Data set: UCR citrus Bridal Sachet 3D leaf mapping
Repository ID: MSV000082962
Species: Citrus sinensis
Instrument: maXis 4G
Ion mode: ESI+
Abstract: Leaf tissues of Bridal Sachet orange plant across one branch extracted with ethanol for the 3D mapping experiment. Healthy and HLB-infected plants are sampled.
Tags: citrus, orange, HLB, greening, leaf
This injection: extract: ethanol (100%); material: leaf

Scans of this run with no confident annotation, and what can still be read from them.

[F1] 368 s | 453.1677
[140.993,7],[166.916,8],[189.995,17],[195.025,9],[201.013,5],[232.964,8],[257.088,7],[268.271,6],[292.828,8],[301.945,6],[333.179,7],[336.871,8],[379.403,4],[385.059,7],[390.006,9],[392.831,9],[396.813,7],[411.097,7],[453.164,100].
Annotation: Tentative composition C24H30KO6+. Another ion of the same compound would help confirm this.

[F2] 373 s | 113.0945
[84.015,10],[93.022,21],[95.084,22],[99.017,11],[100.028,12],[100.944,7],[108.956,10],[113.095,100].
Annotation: Neutral losses: H2O to 95.084. Ion C7H13O+, likely [M+H]+ of C7H12O; structure open.

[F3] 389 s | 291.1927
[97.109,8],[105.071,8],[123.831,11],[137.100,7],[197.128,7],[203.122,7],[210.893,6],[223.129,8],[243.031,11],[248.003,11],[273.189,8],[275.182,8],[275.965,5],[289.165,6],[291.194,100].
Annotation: Neutral losses: C5H8 to 223.129. Composition C18H27O3+; not identified further. A better scan would help confirm this.
